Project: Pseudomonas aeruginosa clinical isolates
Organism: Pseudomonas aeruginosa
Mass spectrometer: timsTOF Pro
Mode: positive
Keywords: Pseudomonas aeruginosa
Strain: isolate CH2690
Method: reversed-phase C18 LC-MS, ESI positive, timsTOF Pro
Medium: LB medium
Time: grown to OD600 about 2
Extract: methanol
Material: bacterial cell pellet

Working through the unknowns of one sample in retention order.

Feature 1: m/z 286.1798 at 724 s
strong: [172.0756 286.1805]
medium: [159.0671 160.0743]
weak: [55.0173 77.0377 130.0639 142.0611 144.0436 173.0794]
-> Ion C18H24NO2+, likely [M+H]+ of C18H23NO2; structure open. Class: Quinolines and derivatives. (p = 0.83).
Assigned peaks: 55.0173 C3H3O+ | 77.0377 C6H5+ | 144.0436 C9H6NO+ | 159.0671 C10H9NO+• | 172.0756 C11H10NO+ | 286.1805 C18H24NO2+ precursor

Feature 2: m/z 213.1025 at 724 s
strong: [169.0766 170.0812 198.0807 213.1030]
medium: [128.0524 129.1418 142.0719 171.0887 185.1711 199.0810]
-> [M+H]+ of C13H12N2O; a weak lead is Harmine, COc1ccc2c(c1)[nH]c1c(C)nccc12 or something close to it.

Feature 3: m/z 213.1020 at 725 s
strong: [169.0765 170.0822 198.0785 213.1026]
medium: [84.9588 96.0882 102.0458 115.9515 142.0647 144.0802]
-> [M+H]+ of C13H12N2O, probably Harmine, COc1ccc2c(c1)[nH]c1c(C)nccc12. Class: Harmala alkaloids. (p = 0.83).
Candidates for C13H12N2O [M+H]+, with the chance of each: 0.83 Harmine, COc1ccc2c(c1)[nH]c1c(C)nccc12 | 0.17 other
Assigned peaks: 102.0458 C8H6+• | 142.0647 C10H8N+ | 144.0802 C10H10N+ | 169.0765 C11H9N2+ | 198.0785 C12H10N2O+• | 213.1026 C13H13N2O+ precursor

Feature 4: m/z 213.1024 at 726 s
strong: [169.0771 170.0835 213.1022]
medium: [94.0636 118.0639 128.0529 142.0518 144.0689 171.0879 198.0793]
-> Ion C13H13N2O+, likely [M+H]+ of C13H12N2O; structure open. A better scan would help confirm this. (p = 0.83).
Candidates for C13H12N2O [M+H]+, with the chance of each: 0.39 Harmine, COc1ccc2c(c1)[nH]c1c(C)nccc12 | 0.10 6-Methoxyharman, COc1ccc2[nH]c3c(C)nccc3c2c1 | 0.03 7-methoxy-1-methyl-2H-pyrido[3,4-b]indole, COc1ccc2c3cc[nH]c(C)c-3nc2c1 | 0.48 other
Assigned peaks: 142.0518 C9H6N2+• | 144.0689 C9H8N2+• | 169.0771 C11H9N2+ | 170.0835 C11H10N2+• | 198.0793 C12H10N2O+• | 213.1022 C13H13N2O+ precursor

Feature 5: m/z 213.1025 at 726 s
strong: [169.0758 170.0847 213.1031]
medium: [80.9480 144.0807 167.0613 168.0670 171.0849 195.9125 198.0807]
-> Ion C13H13N2O+, likely [M+H]+ of C13H12N2O; structure open. A better scan would help confirm this. (p = 0.85).
Candidates for C13H12N2O [M+H]+, with the chance of each: 0.39 Harmine, COc1ccc2c(c1)[nH]c1c(C)nccc12 | 0.15 6-Methoxyharman, COc1ccc2[nH]c3c(C)nccc3c2c1 | 0.04 7-methoxy-4-methyl-9H-pyrido[3,4-b]indole, COc1ccc2c(c1)[nH]c1cncc(C)c12 | 0.03 7-methoxy-1-methyl-5H-pyrido[4,3-b]indole, COc1ccc2c(c1)[nH]c1ccnc(C)c12 | 0.39 other
Assigned peaks: 144.0807 C10H10N+ | 167.0613 C11H7N2+ | 169.0758 C11H9N2+ | 170.0847 C11H10N2+• | 213.1031 C13H13N2O+ precursor

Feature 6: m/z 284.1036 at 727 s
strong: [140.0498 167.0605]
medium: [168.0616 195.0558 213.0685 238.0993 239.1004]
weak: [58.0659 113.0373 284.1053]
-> Ion C15H14N3O3+, likely [M+H]+ of C15H13N3O3; structure open. A better scan would help confirm this. (p = 0.92).
Candidates for C15H13N3O3 [M+H]+, with the chance of each: 0.43 2-(9H-pyrido[3,4-b]indole-3-carbonylamino)propanoic acid, CC(NC(=O)c1cc2c(cn1)[nH]c1ccccc12)C(=O)O | 0.57 other
Assigned peaks: 58.0659 C3H8N+ | 140.0498 C10H6N+ | 167.0605 C11H7N2+ | 195.0558 C12H7N2O+ | 284.1053 C15H14N3O3+ precursor

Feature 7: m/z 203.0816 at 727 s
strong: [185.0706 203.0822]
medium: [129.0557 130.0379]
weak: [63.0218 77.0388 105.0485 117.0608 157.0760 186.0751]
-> [M+H]+ of C11H10N2O2; best candidate, uncertain: Vasicinone, O=c1c2ccccc2nc2n1CCC2O. A better scan would help confirm this. (p = 0.57).
Candidates for C11H10N2O2 [M+H]+, with the chance of each: 0.57 Vasicinone, O=c1c2ccccc2nc2n1CCC2O | 0.43 other
Assigned peaks: 77.0388 C6H5+ | 157.0760 C10H9N2+ | 185.0706 C11H9N2O+ | 203.0822 C11H11N2O2+ precursor

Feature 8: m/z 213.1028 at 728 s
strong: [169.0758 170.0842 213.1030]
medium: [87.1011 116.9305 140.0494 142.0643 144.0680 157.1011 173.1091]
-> [M+H]+ of C13H12N2O; a weak lead is Harmine, COc1ccc2c(c1)[nH]c1c(C)nccc12 or something close to it. (p = 0.63).
Candidates for C13H12N2O [M+H]+, with the chance of each: 0.43 Harmine, COc1ccc2c(c1)[nH]c1c(C)nccc12 | 0.10 6-Methoxyharman, COc1ccc2[nH]c3c(C)nccc3c2c1 | 0.47 other
Assigned peaks: 140.0494 C10H6N+ | 142.0643 C10H8N+ | 144.0680 C9H8N2+• | 157.1011 C12H13+ | 169.0758 C11H9N2+ | 170.0842 C11H10N2+• | 213.1030 C13H13N2O+ precursor

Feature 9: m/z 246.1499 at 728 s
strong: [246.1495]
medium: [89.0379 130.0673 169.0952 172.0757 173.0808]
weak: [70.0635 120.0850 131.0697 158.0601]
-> Ion formula probably C15H20NO2+.

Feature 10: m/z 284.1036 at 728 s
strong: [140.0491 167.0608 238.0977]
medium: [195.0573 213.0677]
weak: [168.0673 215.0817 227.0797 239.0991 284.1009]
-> [M+H]+ of C15H13N3O3; best candidate, uncertain: 2-(9H-pyrido[3,4-b]indole-3-carbonylamino)propanoic acid, CC(NC(=O)c1cc2c(cn1)[nH]c1ccccc12)C(=O)O. (p = 0.63).
Candidates for C15H13N3O3 [M+H]+, with the chance of each: 0.63 2-(9H-pyrido[3,4-b]indole-3-carbonylamino)propanoic acid, CC(NC(=O)c1cc2c(cn1)[nH]c1ccccc12)C(=O)O | 0.05 CC(NC(=O)c1nccc2c1[nH]c1ccccc12)C(=O)O (in silico) | 0.32 other
Assigned peaks: 140.0491 C10H6N+ | 167.0608 C11H7N2+ | 215.0817 C12H11N2O2+ | 238.0977 C14H12N3O+ | 284.1009 C15H14N3O3+ precursor

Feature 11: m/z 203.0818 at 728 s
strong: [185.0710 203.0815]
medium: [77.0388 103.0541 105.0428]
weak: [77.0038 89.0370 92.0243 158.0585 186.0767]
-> [M+H]+ of C11H10N2O2, probably Vasicinone, O=c1c2ccccc2nc2n1CCC2O. Class: Diazanaphthalenes. A better scan would help confirm this. (p = 0.83).
Candidates for C11H10N2O2 [M+H]+, with the chance of each: 0.83 Vasicinone, O=c1c2ccccc2nc2n1CCC2O | 0.17 other
Assigned peaks: 77.0388 C6H5+ phenyl | 103.0541 C8H7+ | 185.0710 C11H9N2O+ | 203.0815 C11H11N2O2+ precursor

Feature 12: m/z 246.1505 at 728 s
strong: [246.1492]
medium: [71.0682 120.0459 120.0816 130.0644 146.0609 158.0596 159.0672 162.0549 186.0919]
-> Low-mass fragments fit 120.0816 C8H10N+. Possible markers: 120.0816 (phenylalanine immonium). No confident formula. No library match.

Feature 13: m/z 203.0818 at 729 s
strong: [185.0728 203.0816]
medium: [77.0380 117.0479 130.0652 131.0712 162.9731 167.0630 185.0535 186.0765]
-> Composition C11H11N2O2+; not identified further.

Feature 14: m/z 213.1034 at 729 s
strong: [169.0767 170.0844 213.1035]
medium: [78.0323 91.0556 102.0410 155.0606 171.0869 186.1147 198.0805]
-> Ion C13H13N2O+, likely [M+H]+ of C13H12N2O; structure open. A better scan would help confirm this. (p = 0.85).
Candidates for C13H12N2O [M+H]+, with the chance of each: 0.31 Harmine, COc1ccc2c(c1)[nH]c1c(C)nccc12 | 0.06 6-Methoxyharman, COc1ccc2[nH]c3c(C)nccc3c2c1 | 0.63 other
Assigned peaks: 155.0606 C10H7N2+ | 169.0767 C11H9N2+ | 170.0844 C11H10N2+• | 213.1035 C13H13N2O+ precursor

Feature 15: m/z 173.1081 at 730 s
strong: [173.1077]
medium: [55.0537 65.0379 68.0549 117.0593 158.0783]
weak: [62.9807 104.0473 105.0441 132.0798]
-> Ion formula probably C11H13N2+. A better scan would help confirm this.

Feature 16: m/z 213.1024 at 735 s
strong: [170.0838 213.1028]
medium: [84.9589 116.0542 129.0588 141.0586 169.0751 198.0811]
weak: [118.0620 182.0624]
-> Ion C13H13N2O+, likely [M+H]+ of C13H12N2O; structure open.

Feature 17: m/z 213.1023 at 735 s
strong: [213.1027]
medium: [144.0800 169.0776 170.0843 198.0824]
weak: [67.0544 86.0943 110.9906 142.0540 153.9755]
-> [M+H]+ of C13H12N2O; a weak lead is Harmine, COc1ccc2c(c1)[nH]c1c(C)nccc12 or something close to it.

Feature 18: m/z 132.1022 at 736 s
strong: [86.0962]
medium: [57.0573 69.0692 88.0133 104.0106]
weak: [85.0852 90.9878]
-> [M+H]+ of C6H13NO2; a weak lead is Isoleucine, CCC(C)C(N)C(=O)O or something close to it. Class: Carboxylic acids and derivatives. (p = 0.55).
Candidates for C6H13NO2 [M+H]+, with the chance of each: 0.55 Isoleucine, CCC(C)C(N)C(=O)O | 0.45 other
Assigned peaks: 69.0692 C5H9+ | 86.0962 C5H12N+

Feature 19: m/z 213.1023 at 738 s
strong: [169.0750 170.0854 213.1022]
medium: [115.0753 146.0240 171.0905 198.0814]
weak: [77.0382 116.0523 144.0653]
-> Composition C13H13N2O+; not identified further. A better scan would help confirm this.

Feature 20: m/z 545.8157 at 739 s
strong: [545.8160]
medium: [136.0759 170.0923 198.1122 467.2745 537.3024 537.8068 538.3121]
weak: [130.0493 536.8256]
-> Low-mass fragments fit 170.0923 C7H12N3O2+, 136.0759 C8H10NO+, 130.0493 C5H8NO3+. Possible markers: 136.0759 (tyrosine immonium). No confident formula. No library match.

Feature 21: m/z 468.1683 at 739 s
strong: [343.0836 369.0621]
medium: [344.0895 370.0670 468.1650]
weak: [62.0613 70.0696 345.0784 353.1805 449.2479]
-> Ion C21H27N5NaO4S+, likely [M+Na]+ of C21H27N5O4S; structure open. Class: Benzene and substituted derivatives. (p = 0.90).
Assigned peaks: 343.0836 C14H16N4NaO3S+ | 353.1805 C20H25N4S+ | 369.0621 C15H14N4NaO4S+ | 468.1650 C21H27N5NaO4S+ precursor

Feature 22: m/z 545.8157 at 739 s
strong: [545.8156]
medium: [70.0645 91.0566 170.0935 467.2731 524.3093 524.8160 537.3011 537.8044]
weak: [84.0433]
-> No confident formula. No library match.

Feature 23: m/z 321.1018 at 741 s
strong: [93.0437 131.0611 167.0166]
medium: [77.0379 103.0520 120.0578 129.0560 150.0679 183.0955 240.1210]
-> [M+H]+ of C14H16N4O3S; a weak lead is Cc1cnc(C(=O)NCCc2ccc(S(N)(=O)=O)cc2)cn1 or something close to it. (p = 0.51).
Candidates for C14H16N4O3S [M+H]+, with the chance of each: 0.35 Cc1cnc(C(=O)NCCc2ccc(S(N)(=O)=O)cc2)cn1 | 0.65 other
Assigned peaks: 77.0379 C6H5+ | 120.0578 C8H8O+• | 131.0611 C8H7N2+ | 150.0679 C9H10O2+• | 167.0166 C8H7O2S+

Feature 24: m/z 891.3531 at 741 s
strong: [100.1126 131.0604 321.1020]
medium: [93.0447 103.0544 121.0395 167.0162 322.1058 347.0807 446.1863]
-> Low-mass fragments fit 131.0604 C8H7N2+, 103.0544 C8H7+, 100.1126 C6H14N+, 93.0447 C5H5N2+. No confident formula. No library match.

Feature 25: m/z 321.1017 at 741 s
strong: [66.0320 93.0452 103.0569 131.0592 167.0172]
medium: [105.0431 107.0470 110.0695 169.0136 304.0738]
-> Ion C14H17N4O3S+, likely [M+H]+ of C14H16N4O3S; structure open. (p = 0.87).
Candidates for C14H16N4O3S [M+H]+, with the chance of each: 0.20 Cc1cnc(C(=O)NCCc2ccc(S(N)(=O)=O)cc2)cn1 | 0.07 Cc1cncc(C(=O)NCCc2ccc(S(N)(=O)=O)cc2)n1 | 0.73 other
Assigned peaks: 93.0452 C5H5N2+ | 103.0569 C5H11S+ | 107.0470 C5H5N3+• | 167.0172 C8H7O2S+

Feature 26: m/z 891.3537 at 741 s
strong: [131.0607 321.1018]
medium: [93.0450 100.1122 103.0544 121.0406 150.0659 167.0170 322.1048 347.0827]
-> Low-mass fragments fit 131.0607 C8H7N2+, 103.0544 C8H7+, 100.1122 C6H14N+, 93.0450 C5H5N2+. No confident formula. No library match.

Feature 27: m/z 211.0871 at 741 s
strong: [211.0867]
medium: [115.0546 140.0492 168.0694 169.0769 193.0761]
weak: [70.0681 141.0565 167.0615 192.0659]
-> [M+H]+ of C13H10N2O; a weak lead is 1-acetyl beta carboline, CC(=O)c1nccc2c1[nH]c1ccccc12 or something close to it. (p = 0.56).
Candidates for C13H10N2O [M+H]+, with the chance of each: 0.46 1-acetyl beta carboline, CC(=O)c1nccc2c1[nH]c1ccccc12 | 0.06 1-(1H-perimidin-2-yl)ethanone, CC(=O)C1=Nc2cccc3cccc(c23)N1 | 0.03 1-(9H-pyrido[3,4-b]indol-4-yl)ethanone, CC(=O)c1cncc2[nH]c3ccccc3c12 | 0.45 other
Assigned peaks: 115.0546 C9H7+ | 140.0492 C10H6N+ | 141.0565 C10H7N+• | 169.0769 C11H9N2+ | 193.0761 C13H9N2+ | 211.0867 C13H11N2O+ precursor

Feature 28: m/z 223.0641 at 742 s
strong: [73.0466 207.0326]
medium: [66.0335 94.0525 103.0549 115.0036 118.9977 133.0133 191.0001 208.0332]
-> Ion formula probably C9H19S3+.

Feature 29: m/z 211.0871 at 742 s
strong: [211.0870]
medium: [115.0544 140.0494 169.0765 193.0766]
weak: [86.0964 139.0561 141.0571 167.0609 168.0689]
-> [M+H]+ of C13H10N2O; a weak lead is 1-acetyl beta carboline, CC(=O)c1nccc2c1[nH]c1ccccc12 or something close to it. (p = 0.56).
Candidates for C13H10N2O [M+H]+, with the chance of each: 0.46 1-acetyl beta carboline, CC(=O)c1nccc2c1[nH]c1ccccc12 | 0.06 1-(1H-perimidin-2-yl)ethanone, CC(=O)C1=Nc2cccc3cccc(c23)N1 | 0.03 1-(9H-pyrido[3,4-b]indol-4-yl)ethanone, CC(=O)c1cncc2[nH]c3ccccc3c12 | 0.45 other
Assigned peaks: 115.0544 C9H7+ | 140.0494 C10H6N+ | 141.0571 C10H7N+• | 167.0609 C11H7N2+ | 168.0689 C11H8N2+• | 169.0765 C11H9N2+ | 193.0766 C13H9N2+ | 211.0870 C13H11N2O+ precursor

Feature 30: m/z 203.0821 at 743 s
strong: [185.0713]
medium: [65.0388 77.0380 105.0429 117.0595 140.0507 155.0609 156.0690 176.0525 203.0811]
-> [M+H]+ of C11H10N2O2; best candidate, uncertain: Vasicinone, O=c1c2ccccc2nc2n1CCC2O. Class: Diazanaphthalenes. (p = 0.61).
Candidates for C11H10N2O2 [M+H]+, with the chance of each: 0.61 Vasicinone, O=c1c2ccccc2nc2n1CCC2O | 0.39 other
Assigned peaks: 65.0388 C5H5+ | 77.0380 C6H5+ | 155.0609 C10H7N2+ | 156.0690 C10H8N2+• | 185.0713 C11H9N2O+ | 203.0811 C11H11N2O2+ precursor

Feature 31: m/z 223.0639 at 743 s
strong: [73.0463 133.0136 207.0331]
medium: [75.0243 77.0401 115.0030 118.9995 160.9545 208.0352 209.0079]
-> Ion formula probably C9H19S3+. A better scan would help confirm this. Some main peaks are unassigned, so the spectrum may be mixed.

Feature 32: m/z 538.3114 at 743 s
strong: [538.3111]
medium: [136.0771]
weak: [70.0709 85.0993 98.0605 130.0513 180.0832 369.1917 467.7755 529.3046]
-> Low-mass fragments fit 98.0605 C5H8NO+. No confident formula. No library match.

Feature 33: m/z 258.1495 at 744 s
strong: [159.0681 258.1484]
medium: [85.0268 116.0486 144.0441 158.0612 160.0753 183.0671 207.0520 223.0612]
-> Ion C16H20NO2+, likely [M+H]+ of C16H19NO2; structure open.

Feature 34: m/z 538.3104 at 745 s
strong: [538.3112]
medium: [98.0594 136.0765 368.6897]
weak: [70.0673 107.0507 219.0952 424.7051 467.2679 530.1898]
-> No confident formula. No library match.
